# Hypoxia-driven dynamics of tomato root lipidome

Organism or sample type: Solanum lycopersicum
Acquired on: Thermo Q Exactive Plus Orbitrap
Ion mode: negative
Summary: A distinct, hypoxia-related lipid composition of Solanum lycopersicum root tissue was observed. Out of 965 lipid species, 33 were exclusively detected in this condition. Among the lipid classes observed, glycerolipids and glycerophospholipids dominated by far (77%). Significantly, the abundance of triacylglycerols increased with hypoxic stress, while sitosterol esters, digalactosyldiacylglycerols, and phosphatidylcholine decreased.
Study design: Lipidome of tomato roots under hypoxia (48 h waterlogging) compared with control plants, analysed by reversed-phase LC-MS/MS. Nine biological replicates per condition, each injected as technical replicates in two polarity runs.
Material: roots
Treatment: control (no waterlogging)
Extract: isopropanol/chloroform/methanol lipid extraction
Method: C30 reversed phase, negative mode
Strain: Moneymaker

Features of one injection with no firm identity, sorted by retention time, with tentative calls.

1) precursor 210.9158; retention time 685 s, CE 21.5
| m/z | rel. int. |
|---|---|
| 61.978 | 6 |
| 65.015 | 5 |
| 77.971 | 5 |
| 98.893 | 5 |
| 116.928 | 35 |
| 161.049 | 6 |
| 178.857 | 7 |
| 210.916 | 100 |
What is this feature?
Likely inorganic or metal-containing ion. A better scan would help confirm this. Estimated probability 0.78.

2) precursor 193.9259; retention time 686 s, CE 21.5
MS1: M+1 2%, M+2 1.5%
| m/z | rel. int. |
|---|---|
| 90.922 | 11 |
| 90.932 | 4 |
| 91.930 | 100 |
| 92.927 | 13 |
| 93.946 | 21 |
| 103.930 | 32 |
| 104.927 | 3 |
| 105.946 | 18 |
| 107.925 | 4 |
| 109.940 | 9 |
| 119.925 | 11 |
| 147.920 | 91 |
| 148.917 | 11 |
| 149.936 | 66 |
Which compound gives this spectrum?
Likely inorganic or metal-containing ion. Estimated probability 0.80.

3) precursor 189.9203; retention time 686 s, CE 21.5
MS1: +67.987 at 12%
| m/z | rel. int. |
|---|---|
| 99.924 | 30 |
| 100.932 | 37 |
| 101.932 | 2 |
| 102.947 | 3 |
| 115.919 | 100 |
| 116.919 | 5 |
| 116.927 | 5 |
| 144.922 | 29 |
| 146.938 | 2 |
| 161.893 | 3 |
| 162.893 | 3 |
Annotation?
Likely inorganic or metal-containing ion. Estimated probability 0.80.

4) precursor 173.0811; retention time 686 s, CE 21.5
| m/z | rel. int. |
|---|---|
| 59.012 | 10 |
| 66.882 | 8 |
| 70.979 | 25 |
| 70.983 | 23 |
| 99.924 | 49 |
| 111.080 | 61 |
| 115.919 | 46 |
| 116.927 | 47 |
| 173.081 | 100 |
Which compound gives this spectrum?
Likely inorganic or metal-containing ion. Estimated probability 0.80.

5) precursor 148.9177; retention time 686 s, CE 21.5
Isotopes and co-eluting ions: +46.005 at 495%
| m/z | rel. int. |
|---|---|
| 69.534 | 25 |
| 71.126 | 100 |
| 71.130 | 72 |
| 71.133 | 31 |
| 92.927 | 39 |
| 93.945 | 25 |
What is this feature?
Likely inorganic or metal-containing ion. A better scan would help confirm this. Estimated probability 0.78.

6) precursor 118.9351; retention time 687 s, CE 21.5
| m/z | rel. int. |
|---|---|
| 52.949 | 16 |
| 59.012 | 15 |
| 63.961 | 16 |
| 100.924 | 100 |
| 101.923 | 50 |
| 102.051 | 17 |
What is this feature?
Likely inorganic or metal-containing ion. A better scan would help confirm this. Estimated probability 0.78. The spectrum may be mixed.

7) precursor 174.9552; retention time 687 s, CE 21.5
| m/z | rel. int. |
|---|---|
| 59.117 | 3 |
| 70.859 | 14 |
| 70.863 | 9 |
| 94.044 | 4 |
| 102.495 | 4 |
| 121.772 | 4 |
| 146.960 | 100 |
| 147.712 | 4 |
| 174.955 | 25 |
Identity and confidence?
Likely inorganic or metal-containing ion. A better scan would help confirm this. Estimated probability 0.78.

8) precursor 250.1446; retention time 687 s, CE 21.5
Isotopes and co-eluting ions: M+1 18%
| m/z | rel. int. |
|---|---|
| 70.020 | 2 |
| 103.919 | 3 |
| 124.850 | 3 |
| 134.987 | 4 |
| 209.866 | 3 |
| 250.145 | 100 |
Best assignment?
Likely inorganic or metal-containing ion. A better scan would help confirm this. Estimated probability 0.78.
